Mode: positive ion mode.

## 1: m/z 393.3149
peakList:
- [55.0546, 4.3, "C4H7+"]
- [57.0702, 6.5, "C4H9+"]
- [67.0543, 3.7, "C5H7+"]
- [69.0700, 34.4, "C5H9+"]
- [81.0699, 6.8, "C6H9+"]
- [83.0855, 7.9, "C6H11+"]
- [95.0854, 4.9, "C7H11+"]
- [97.0648, 3.1, "C6H9O+"]
- [107.0854, 2.7, "C8H11+"]
- [109.1012, 5.7, "C8H13+"]
- [155.0854, 2.7, "C12H11+"]
- [157.1012, 2.8, "C12H13+"]
- [173.0961, 4.1, "C12H13O+"]
- [183.1174, 3.1, "C14H15+"]
- [197.1324, 3.1, "C15H17+ (loss of C13H24O)"]
- [209.1332, 4.9, "C16H17+ (loss of C12H24O)"]
- [224.1554, 3.5]
- [253.1587, 10.8, "C18H21O+ (loss of C10H20)"]
- [267.1732, 3.5]
- [268.1821, 39.8, "C19H24O+•"]
- [269.1892, 2.6, "C19H25O+ (loss of C9H16)"]
- [393.3147, 100.0, "C28H41O+ (precursor)"]
Call: Tentatively Ergosta-4,6,8(14),22-tetraen-3-one, CC(C)C(C)C=CC(C)C1CCC2=C3C=CC4=CC(=O)CCC4(C)C3CCC21C (C28H40O, [M+H]+). Observed at 3.7 min.
Chance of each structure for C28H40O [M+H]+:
- Ergosta-4,6,8(14),22-tetraen-3-one, CC(C)C(C)C=CC(C)C1CCC2=C3C=CC4=CC(=O)CCC4(C)C3CCC21C: 66%
- none of these: 34%

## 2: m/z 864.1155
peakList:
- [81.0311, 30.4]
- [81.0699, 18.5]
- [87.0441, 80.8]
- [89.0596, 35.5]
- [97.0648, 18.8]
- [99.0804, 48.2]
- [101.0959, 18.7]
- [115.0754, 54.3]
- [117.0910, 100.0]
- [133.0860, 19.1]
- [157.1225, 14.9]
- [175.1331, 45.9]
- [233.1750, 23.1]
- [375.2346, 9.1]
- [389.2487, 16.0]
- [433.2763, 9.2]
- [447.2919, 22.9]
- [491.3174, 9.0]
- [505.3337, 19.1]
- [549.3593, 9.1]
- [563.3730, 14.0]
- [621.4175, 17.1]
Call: Small ions: 157.1225 C9H17O2+, 133.0860 C6H13O3+, 117.0910 C6H13O2+, 115.0754 C6H11O2+, 101.0959 C6H13O+, 99.0804 C6H11O+, 97.0648 C6H9O+, 89.0596 C4H9O2+, 87.0441 C4H7O2+, 81.0699 C6H9+. Often a marker: 133.0860 (polyethylene glycol unit), 89.0596 (polyethylene glycol unit); isomers are possible. Observed at 3.9 min.

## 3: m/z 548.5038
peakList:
- [55.0547, 3.3]
- [56.0497, 3.5]
- [57.0337, 8.3, "C3H5O+"]
- [59.0494, 55.6, "C3H7O+"]
- [67.0544, 8.1, "C5H7+"]
- [69.0699, 3.0]
- [79.0542, 2.9]
- [81.0699, 9.3, "C6H9+"]
- [82.0652, 19.0, "C5H8N+"]
- [87.0440, 4.9, "C4H7O2+"]
- [93.0700, 2.8]
- [95.0855, 4.3, "C7H11+"]
- [97.0647, 2.4]
- [109.1010, 2.7]
- [116.0711, 3.6]
- [117.0910, 3.5]
- [238.2528, 8.8, "C16H32N+"]
- [250.2530, 100.0, "C17H32N+"]
- [268.2641, 8.4, "C17H34NO+"]
- [289.3321, 2.4]
- [463.2684, 2.8]
- [530.4907, 4.8]
Call: Ion C35H66NO3+, likely [M+H]+ of C35H65NO3; structure open. Observed at 3.9 min.

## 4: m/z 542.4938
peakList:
- [55.0546, 5.1, "C4H7+"]
- [59.0494, 6.6, "C3H7O+"]
- [67.0543, 11.7, "C5H7+"]
- [69.0701, 6.4, "C5H9+"]
- [79.0542, 8.1, "C6H7+"]
- [81.0699, 11.4, "C6H9+"]
- [82.0651, 5.6, "C5H8N+"]
- [91.0542, 7.6, "C7H7+"]
- [93.0699, 8.6, "C7H9+"]
- [94.0651, 22.0, "C6H8N+"]
- [95.0730, 4.6]
- [95.0856, 9.1, "C7H11+"]
- [96.0809, 4.9, "C6H10N+"]
- [105.0701, 6.8, "C8H9+"]
- [108.0809, 3.4]
- [109.1012, 3.7]
- [119.0857, 5.4, "C9H11+"]
- [122.0965, 3.8]
- [250.2534, 5.2, "C17H32N+"]
- [262.2530, 100.0, "C18H32N+"]
- [280.2634, 11.2, "C18H34NO+"]
- [542.4971, 8.9, "C36H64NO2+ (precursor)"]
Call: Tentatively the lipid Cer 36:4;O2 (C36H65NO3, [M+H-H2O]+). Observed at 4.0 min.

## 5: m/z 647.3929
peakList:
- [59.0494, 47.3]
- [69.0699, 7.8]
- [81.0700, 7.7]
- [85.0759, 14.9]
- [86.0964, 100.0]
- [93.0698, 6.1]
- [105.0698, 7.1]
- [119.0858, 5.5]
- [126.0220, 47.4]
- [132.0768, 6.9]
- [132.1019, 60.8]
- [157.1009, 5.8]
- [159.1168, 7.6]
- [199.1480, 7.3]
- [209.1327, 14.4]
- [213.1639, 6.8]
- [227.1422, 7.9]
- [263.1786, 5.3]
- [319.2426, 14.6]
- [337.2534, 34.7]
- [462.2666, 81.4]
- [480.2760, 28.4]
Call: Small ions: 159.1168 C12H15+, 157.1009 C12H13+, 132.1019 C6H14NO2+, 119.0858 C9H11+, 105.0698 C8H9+, 93.0698 C7H9+, 86.0964 C5H12N+, 85.0759 C4H9N2+, 81.0700 C6H9+, 69.0699 C5H9+, 59.0494 C3H7O+. Often a marker: 86.0964 (leucine or isoleucine immonium); isomers are possible. Observed at 4.9 min.

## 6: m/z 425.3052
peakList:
- [67.0544, 5.8, "C5H7+"]
- [69.0700, 7.2, "C5H9+"]
- [81.0699, 15.0, "C6H9+"]
- [93.0699, 10.1, "C7H9+"]
- [95.0855, 14.3, "C7H11+"]
- [105.0700, 4.9, "C8H9+"]
- [107.0855, 5.2, "C8H11+"]
- [109.1012, 8.0, "C8H13+"]
- [119.0853, 5.2, "C9H11+"]
- [121.1010, 3.8]
- [123.1165, 4.4, "C9H15+"]
- [133.1012, 4.8, "C10H13+"]
- [149.0601, 4.1, "C9H9O2+"]
- [149.1329, 4.2, "C11H17+"]
- [161.0962, 4.5, "C11H13O+"]
- [167.0703, 100.0, "C9H11O3+"]
- [169.0258, 4.2]
- [189.0914, 12.9, "C12H13O2+"]
- [205.0864, 6.0, "C12H13O3+"]
- [207.1016, 49.3, "C12H15O3+"]
- [369.2430, 4.2, "C24H33O3+ (loss of C4H8)"]
- [425.3033, 10.8, "C28H41O3+ (precursor)"]
Call: Tentatively COC1=CC(=O)C(C)=C(CC=C(C)CCC=C(C)CCC=C(C)CCC=C(C)C)C1=O or a related isomer (C28H40O3, [M+H]+). Likely class: Prenol lipids. Observed at 5.6 min.
Chance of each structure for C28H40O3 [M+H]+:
- COC1=CC(=O)C(C)=C(CC=C(C)CCC=C(C)CCC=C(C)CCC=C(C)C)C1=O: 26%
- COC1=CC(=O)C(CC=C(C)CCC=C(C)CCC=C(C)CCC=C(C)C)=C(C)C1=O (in silico): 3%
- none of these: 71%

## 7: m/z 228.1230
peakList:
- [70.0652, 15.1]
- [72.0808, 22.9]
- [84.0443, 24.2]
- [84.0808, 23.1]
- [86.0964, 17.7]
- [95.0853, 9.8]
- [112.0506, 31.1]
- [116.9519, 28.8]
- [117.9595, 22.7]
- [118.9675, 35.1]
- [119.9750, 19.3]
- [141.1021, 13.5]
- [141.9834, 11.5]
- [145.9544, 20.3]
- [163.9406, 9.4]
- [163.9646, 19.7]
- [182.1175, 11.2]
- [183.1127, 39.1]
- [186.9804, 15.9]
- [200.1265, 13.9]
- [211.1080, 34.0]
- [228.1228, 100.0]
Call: Best ion formula, uncertain: C11H18NO4+. This ion alone may not settle the call. Observed at 6.0 min.

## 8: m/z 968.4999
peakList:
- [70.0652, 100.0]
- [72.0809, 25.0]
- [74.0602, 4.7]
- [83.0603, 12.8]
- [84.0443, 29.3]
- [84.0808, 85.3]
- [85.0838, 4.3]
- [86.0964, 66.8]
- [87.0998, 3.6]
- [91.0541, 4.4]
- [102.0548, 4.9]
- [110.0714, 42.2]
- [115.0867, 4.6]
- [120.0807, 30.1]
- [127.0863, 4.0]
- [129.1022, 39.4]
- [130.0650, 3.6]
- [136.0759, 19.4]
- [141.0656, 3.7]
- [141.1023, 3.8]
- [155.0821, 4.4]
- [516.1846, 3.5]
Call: Small ions: 136.0759 C8H10NO+, 129.1022 C6H13N2O+, 120.0807 C8H10N+, 110.0714 C5H8N3+, 86.0964 C5H12N+, 84.0808 C5H10N+, 84.0443 C4H6NO+, 83.0603 C4H7N2+, 72.0809 C4H10N+, 70.0652 C4H8N+. Often a marker: 136.0759 (tyrosine immonium), 120.0807 (phenylalanine immonium), 110.0714 (histidine immonium); isomers are possible. Observed at 6.0 min.

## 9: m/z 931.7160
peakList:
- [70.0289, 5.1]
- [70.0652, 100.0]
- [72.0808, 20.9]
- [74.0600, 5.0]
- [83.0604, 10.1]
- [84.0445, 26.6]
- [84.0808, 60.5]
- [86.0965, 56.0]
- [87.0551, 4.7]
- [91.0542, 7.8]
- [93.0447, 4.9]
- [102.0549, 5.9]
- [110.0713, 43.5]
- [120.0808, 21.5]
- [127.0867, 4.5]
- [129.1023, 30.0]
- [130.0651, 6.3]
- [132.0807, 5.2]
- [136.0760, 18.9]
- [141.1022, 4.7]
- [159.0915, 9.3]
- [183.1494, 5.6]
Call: Small ions: 159.0915 C10H11N2+, 136.0760 C8H10NO+, 132.0807 C9H10N+, 130.0651 C9H8N+, 129.1023 C6H13N2O+, 120.0808 C8H10N+, 110.0713 C5H8N3+, 102.0549 C4H8NO2+, 91.0542 C7H7+, 86.0965 C5H12N+, 84.0808 C5H10N+, 84.0445 C4H6NO+, 83.0604 C4H7N2+, 74.0600 C3H8NO+, 72.0808 C4H10N+, 70.0652 C4H8N+, 70.0289 C3H4NO+. Often a marker: 136.0760 (tyrosine immonium), 120.0808 (phenylalanine immonium), 110.0713 (histidine immonium); isomers are possible. Observed at 6.1 min.

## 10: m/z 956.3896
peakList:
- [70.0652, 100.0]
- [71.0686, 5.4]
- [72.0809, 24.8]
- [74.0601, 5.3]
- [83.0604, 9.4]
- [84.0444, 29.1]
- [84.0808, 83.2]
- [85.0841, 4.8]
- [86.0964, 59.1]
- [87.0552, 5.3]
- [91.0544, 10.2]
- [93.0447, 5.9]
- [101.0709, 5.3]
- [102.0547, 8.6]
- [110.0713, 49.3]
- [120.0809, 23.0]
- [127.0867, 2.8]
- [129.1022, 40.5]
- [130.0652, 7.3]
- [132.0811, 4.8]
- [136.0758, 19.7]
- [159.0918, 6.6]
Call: Small ions: 159.0918 C10H11N2+, 136.0758 C8H10NO+, 130.0652 C9H8N+, 129.1022 C6H13N2O+, 120.0809 C8H10N+, 110.0713 C5H8N3+, 102.0547 C4H8NO2+, 101.0709 C4H9N2O+, 93.0447 C5H5N2+, 91.0544 C7H7+, 87.0552 C3H7N2O+, 86.0964 C5H12N+, 84.0808 C5H10N+, 84.0444 C4H6NO+, 83.0604 C4H7N2+, 74.0601 C3H8NO+, 72.0809 C4H10N+, 70.0652 C4H8N+. Often a marker: 136.0758 (tyrosine immonium), 120.0809 (phenylalanine immonium), 110.0713 (histidine immonium); isomers are possible. Observed at 6.1 min.

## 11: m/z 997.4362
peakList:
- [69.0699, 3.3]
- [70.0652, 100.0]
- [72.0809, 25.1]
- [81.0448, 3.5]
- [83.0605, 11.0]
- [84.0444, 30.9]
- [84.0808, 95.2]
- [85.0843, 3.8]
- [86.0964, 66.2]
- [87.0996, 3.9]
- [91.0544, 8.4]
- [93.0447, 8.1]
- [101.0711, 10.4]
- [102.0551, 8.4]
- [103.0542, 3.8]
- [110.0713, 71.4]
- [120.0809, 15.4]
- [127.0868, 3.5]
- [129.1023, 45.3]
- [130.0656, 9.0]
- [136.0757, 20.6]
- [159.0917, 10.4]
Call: Small ions: 159.0917 C10H11N2+, 136.0757 C8H10NO+, 130.0656 C9H8N+, 129.1023 C6H13N2O+, 120.0809 C8H10N+, 110.0713 C5H8N3+, 102.0551 C4H8NO2+, 101.0711 C4H9N2O+, 93.0447 C5H5N2+, 91.0544 C7H7+, 86.0964 C5H12N+, 84.0808 C5H10N+, 84.0444 C4H6NO+, 83.0605 C4H7N2+, 72.0809 C4H10N+, 70.0652 C4H8N+. Often a marker: 136.0757 (tyrosine immonium), 120.0809 (phenylalanine immonium), 110.0713 (histidine immonium); isomers are possible. Observed at 6.2 min.

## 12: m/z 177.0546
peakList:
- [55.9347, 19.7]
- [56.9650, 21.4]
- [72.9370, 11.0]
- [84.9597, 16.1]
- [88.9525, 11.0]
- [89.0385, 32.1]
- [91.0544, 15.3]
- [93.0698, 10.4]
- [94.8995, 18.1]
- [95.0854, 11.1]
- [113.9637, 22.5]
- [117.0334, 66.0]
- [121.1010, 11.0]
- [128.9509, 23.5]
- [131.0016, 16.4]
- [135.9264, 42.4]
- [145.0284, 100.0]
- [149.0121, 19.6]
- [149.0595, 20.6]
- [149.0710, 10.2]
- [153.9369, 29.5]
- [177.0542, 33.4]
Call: Ion C10H9O3+, likely [M+H]+ of C10H8O3; structure open. Observed at 6.2 min.

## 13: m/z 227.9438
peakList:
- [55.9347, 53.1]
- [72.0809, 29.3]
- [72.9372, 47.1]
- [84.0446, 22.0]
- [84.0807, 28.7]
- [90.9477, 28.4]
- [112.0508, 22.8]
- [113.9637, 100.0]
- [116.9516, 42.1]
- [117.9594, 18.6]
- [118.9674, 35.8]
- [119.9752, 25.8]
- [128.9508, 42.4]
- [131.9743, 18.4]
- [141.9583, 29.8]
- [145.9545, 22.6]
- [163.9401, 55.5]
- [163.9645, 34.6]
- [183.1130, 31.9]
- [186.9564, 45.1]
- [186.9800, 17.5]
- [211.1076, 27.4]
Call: Likely inorganic or metal-containing ion. Observed at 6.4 min.

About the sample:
Organism: Mus musculus
Instrument: Q Exactive
Preparation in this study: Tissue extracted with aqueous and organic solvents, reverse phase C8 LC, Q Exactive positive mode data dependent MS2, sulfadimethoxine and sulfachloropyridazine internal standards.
Sample metadata: time: 12 days post infection; treatment: uninfected control; material: small intestine contents; method: C8 reverse phase, positive mode, Q Exactive ddMS2
Study: Mice GIMap Small-Intestine Positive
